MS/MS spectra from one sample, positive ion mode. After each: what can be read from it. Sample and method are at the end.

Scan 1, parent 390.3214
81.070 60 C6H9+
83.049 44 C5H7O+
85.065 63 C5H9O+
91.054 30 C7H7+
93.070 46 C7H9+
95.086 59 C7H11+
97.065 38 C6H9O+
99.044 28 C5H7O2+
107.086 80 C8H11+
109.065 35 C7H9O+
109.101 50 C8H13+
111.080 33 C7H11O+
113.097 25 C7H13O+
119.086 32 C9H11+
121.101 54 C9H13+
123.080 42 C8H11O+
123.117 33 C9H15+
125.096 27 C8H13O+
127.112 37 C8H15O+
133.101 31 C10H13+
135.081 28 C9H11O+
135.117 30 C10H15+
147.117 34 C11H15+
149.096 33 C10H13O+
153.091 100 C9H13O2+
155.107 26 C9H15O2+
165.127 27 C11H17O+
167.107 57 C10H15O2+
183.138 64 C11H19O2+
277.216 55 C18H29O2+
295.227 57 C18H31O3+
309.243 75 C19H33O3+
327.197 25
355.191 25
372.326 42
373.204 25
Identity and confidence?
Ion C21H44NO5+, likely [M+NH4]+ of C21H40O5; structure open. This scan alone may not settle the call. Retention time: 583 s.

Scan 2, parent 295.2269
79.054 15 C6H7+
81.070 22 C6H9+
91.054 90 C7H7+
93.070 19 C7H9+
95.086 20 C7H11+
97.065 9 C6H9O+
97.101 9 C7H13+
99.080 9 C6H11O+
105.070 33 C8H9+
107.086 49 C8H11+
109.065 21 C7H9O+
109.101 13 C8H13+
111.080 10 C7H11O+
117.070 10 C9H9+
119.049 11 C8H7O+
119.086 10 C9H11+
121.101 24 C9H13+
123.080 10 C8H11O+
123.117 11 C9H15+
125.096 10 C8H13O+
131.086 88 C10H11+
133.065 9 C9H9O+
133.101 11 C10H13+
135.117 10 C10H15+
147.044 9
149.023 26
149.096 32 C10H13O+
165.127 9 C11H17O+
167.107 13 C10H15O2+
191.086 14
233.133 100
249.128 11
259.112 21
277.122 12
277.216 27 C18H29O2+
295.226 37 precursor
What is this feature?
Composition C18H31O3+; not identified further. Retention time: 580 s.

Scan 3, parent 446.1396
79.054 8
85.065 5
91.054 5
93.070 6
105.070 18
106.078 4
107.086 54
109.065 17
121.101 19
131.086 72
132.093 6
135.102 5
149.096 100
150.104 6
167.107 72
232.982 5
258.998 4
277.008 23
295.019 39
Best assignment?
Low-mass fragments fit 149.096 C10H13O+, 135.102 C6H15O3+, 131.086 C10H11+, 121.101 C9H13+, 109.065 C7H9O+, 107.086 C8H11+, 105.070 C8H9+, 93.070 C7H9+, 91.054 C7H7+, 85.065 C5H9O+, 79.054 C6H7+. Retention time: 583 s.

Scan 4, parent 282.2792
79.054 4 C6H7+
81.070 8 C6H9+
82.065 3 C5H8N+
83.086 6 C6H11+
93.070 6 C7H9+
95.086 9 C7H11+
96.081 6 C6H10N+
97.101 6 C7H13+
101.060 3
105.034 4
106.037 4
107.086 5 C8H11+
109.101 6 C8H13+
114.091 3 C6H12NO+
119.085 4 C9H11+
121.101 5 C9H13+
123.117 2 C9H15+
125.096 4 C8H13O+
135.117 3 C10H15+
137.096 11 C9H13O+
163.075 3
164.079 6
179.143 4
189.112 3
201.164 3
219.175 4
222.157 3
237.185 5
247.170 6
250.180 16
252.269 15 C17H34N+
264.201 2
264.268 10 C18H34N+
265.144 3
265.180 7
282.279 100 precursor
Identity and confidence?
Composition C18H36NO+; not identified further. Retention time: 581 s.

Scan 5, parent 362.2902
79.054 10 C6H7+
81.070 21 C6H9+
83.086 10 C6H11+
85.101 43 C6H13+
93.070 18 C7H9+
95.085 30 C7H11+
97.101 16 C7H13+
99.080 10 C6H11O+
107.085 19 C8H11+
109.101 12 C8H13+
113.096 52 C7H13O+
119.085 8 C9H11+
121.101 37 C9H13+
125.096 19 C8H13O+
131.085 9 C10H11+
133.101 9 C10H13+
135.117 11 C10H15+
139.112 42 C9H15O+
141.127 16 C9H17O+
147.117 16 C11H15+
149.096 21 C10H13O+
155.107 16 C9H15O2+
161.132 9 C12H17+
165.127 21 C11H17O+
167.107 16 C10H15O2+
169.122 8 C10H17O2+
183.138 22 C11H19O2+
185.117 28 C10H17O3+
189.112 10 C9H17O4+
193.122 11 C12H17O2+
203.127 12 C10H19O4+
217.143 22 C11H21O4+
259.206 14 C18H27O+
277.216 100 C18H29O2+
295.227 91 C18H31O3+
309.242 77 C19H33O3+
What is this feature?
Tentatively the lipid FA 18:1;O3 methyl ester (C19H36O5, [M+NH4]+). Retention time: 581 s.

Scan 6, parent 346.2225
81.070 26 C6H9+
85.065 15 C5H9O+
87.044 14 C4H7O2+
91.054 38 C7H7+
93.070 12 C7H9+
95.086 31 C7H11+
97.101 12 C7H13+
98.984 100
105.070 14 C8H9+
107.086 26 C8H11+
109.101 22 C8H13+
113.060 77 C6H9O2+
121.101 20 C9H13+
125.096 35 C8H13O+
127.112 17 C8H15O+
133.065 23 C9H9O+
135.081 39 C9H11O+
139.112 16 C9H15O+
143.107 78 C8H15O2+
151.076 16 C9H11O2+
153.091 11 C9H13O2+
157.123 26 C9H17O2+
167.107 12 C10H15O2+
171.102 23 C9H15O3+
174.992 19
211.206 16 C14H27O+
233.190 12 C16H25O+
252.998 12
254.248 22
265.216 25
275.201 15
284.295 24
293.212 43
311.165 26
311.219 15
329.175 17
Identity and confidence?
Composition C17H32NO6+; not identified further. This scan alone may not settle the call. Retention time: 570 s.

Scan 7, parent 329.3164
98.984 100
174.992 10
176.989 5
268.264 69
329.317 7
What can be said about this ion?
Ion C19H41N2O2+, likely [M+H]+ of C19H40N2O2; structure open. Much of the strong signal is not assigned to this ion. Retention time: 570 s.

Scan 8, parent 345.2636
79.054 16 C6H7+
81.070 34 C6H9+
83.086 12 C6H11+
85.101 47 C6H13+
91.054 9 C7H7+
93.070 28 C7H9+
95.086 43 C7H11+
97.065 10 C6H9O+
97.101 19 C7H13+
99.080 14 C6H11O+
105.070 11 C8H9+
107.085 26 C8H11+
109.101 15 C8H13+
113.096 47 C7H13O+
119.086 11 C9H11+
121.101 59 C9H13+
125.096 20 C8H13O+
131.086 13 C10H11+
133.101 12 C10H13+
135.117 13 C10H15+
139.112 53 C9H15O+
141.127 18 C9H17O+
147.117 22 C11H15+
149.096 25 C10H13O+
151.112 11 C10H15O+
155.107 20 C9H15O2+
161.133 11 C12H17+
165.127 27 C11H17O+
167.107 15 C10H15O2+
183.138 26 C11H19O2+
185.117 17 C10H17O3+
217.143 19 C11H21O4+
259.206 13 C18H27O+
277.216 100 C18H29O2+
295.227 52 C18H31O3+
309.242 40 C19H33O3+
Best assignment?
Tentatively the lipid FA 18:1;O3 methyl ester (C19H36O5, [M+H]+). Retention time: 581 s.

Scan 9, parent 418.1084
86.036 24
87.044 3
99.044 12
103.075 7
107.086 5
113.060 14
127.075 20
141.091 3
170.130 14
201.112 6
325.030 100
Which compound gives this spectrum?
Candidate ion formulas, none certain: C11H26NNaO12P+ 0.11. Low-mass fragments fit 127.075 C7H11O2+, 113.060 C6H9O2+, 107.086 C8H11+, 103.075 C5H11O2+, 99.044 C5H7O2+. Retention time: 582 s.

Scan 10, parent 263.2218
83.086 4
89.060 100
107.070 6 C4H11O3+
133.086 14
151.097 48 C6H15O4+
175.058 7
189.074 6
203.088 3
245.155 3
What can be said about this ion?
Tentatively 2-[2-(2-octoxyethoxy)ethoxy]ethanol, CCCCCCCCOCCOCCOCCO or a related isomer (C14H30O4, [M+H]+). Class: Organooxygen compounds. Retention time: 577 s.
Possible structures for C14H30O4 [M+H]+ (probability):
  2-[2-(2-octoxyethoxy)ethoxy]ethanol, CCCCCCCCOCCOCCOCCO, p=0.14
  something else, p=0.86

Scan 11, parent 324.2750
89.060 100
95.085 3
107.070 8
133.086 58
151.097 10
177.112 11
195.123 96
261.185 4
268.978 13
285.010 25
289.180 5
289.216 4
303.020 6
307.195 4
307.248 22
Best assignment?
Losses from the precursor: NH3 to 307.248. Low-mass fragments fit 151.097 C6H15O4+, 107.070 C4H11O3+, 89.060 C4H9O2+. Commonly read as 89.060 (polyethylene glycol unit), though other structures fit. Retention time: 579 s.

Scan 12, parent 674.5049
99.080 5 C6H11O+
101.096 4 C6H13O+
115.075 17 C6H11O2+
117.091 100 C6H13O2+
175.133 40 C9H19O3+
233.175 14 C12H25O4+
What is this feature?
Likely PPG (11), CC(O)COC(C)COC(C)COC(C)COC(C)COC(C)COC(C)COC(C)COC(C)COC(C)COC(C)CO (C33H68O12, [M+NH4]+). Class: Organooxygen compounds. Retention time: 579 s.
Possible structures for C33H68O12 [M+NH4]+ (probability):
  PPG (11), CC(O)COC(C)COC(C)COC(C)COC(C)COC(C)COC(C)COC(C)COC(C)COC(C)COC(C)CO, p=0.71
  something else, p=0.29

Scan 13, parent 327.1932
79.054 4
81.070 8 C6H9+
85.101 30 C6H13+
93.070 6 C7H9+
95.086 12 C7H11+
97.101 5 C7H13+
98.984 17 H4O4P+
103.075 100 C5H11O2+
107.086 7 C8H11+
109.101 4 C8H13+
113.096 29 C7H13O+
119.086 3
121.101 15 C9H13+
125.096 4
131.085 4 C10H11+
135.117 3
139.112 12 C9H15O+
141.127 6 C9H17O+
147.117 4
149.096 8 C10H13O+
155.107 8 C9H15O2+
165.127 8 C11H17O+
167.107 5 C10H15O2+
183.138 11 C11H19O2+
215.068 26 C6H16O6P+
217.143 4
259.206 4
277.216 31
295.227 17
309.243 12
What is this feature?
Ion formula probably C14H32O6P+. Retention time: 582 s.

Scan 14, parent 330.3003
81.070 25 C6H9+
83.086 6 C6H11+
85.101 7 C6H13+
93.070 7 C7H9+
95.086 16 C7H11+
97.101 8 C7H13+
98.096 5 C6H12N+
98.984 8
102.055 100 C4H8NO2+
107.086 14 C8H11+
109.101 26 C8H13+
116.071 15 C5H10NO2+
120.066 13 C4H10NO3+
121.101 12 C9H13+
123.117 32 C9H15+
125.096 18 C8H13O+
133.101 7 C10H13+
135.117 15 C10H15+
137.133 8 C10H17+
139.112 11 C9H15O+
143.107 12 C8H15O2+
147.117 5 C11H15+
149.133 10 C11H17+
151.112 10 C10H15O+
151.148 5 C11H19+
161.133 4 C12H17+
169.122 6 C10H17O2+
171.102 8 C9H15O3+
189.112 13
189.164 6
207.174 6
231.211 30 C17H27+
249.221 10 C17H29O+
277.216 15
295.227 19
330.300 77 precursor
Which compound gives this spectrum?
Ion C19H40NO3+, likely [M+H]+ of C19H39NO3; structure open. Retention time: 584 s.
Possible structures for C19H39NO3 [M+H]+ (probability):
  CCCCCCCCCCCCCCCNC(C(=O)O)C(C)O, p=0.16
  something else, p=0.84

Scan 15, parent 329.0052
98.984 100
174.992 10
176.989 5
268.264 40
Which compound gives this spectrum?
Ion formula probably C9H19Cl3O4P+. What was isolated is the M+2 isotope of that ion. Retention time: 573 s.

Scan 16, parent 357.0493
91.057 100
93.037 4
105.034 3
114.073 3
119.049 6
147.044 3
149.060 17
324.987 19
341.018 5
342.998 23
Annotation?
Candidate ion formulas, none certain: C15H18ClN2O2S2+ 0.15. Retention time: 574 s.

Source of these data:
Source given for the study: environmental samples
Instrument: Q Exactive
Study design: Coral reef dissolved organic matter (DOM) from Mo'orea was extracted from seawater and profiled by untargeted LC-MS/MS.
Method: Q Exactive LC-MS/MS, PPL extract
Material: seawater DOM (PPL extract)
Setting: coral reef, Mo'orea
Project: Experimental and Environmental Metabolomics of Coral Reef DOM from Moorea, Polynesia (2019)
Repository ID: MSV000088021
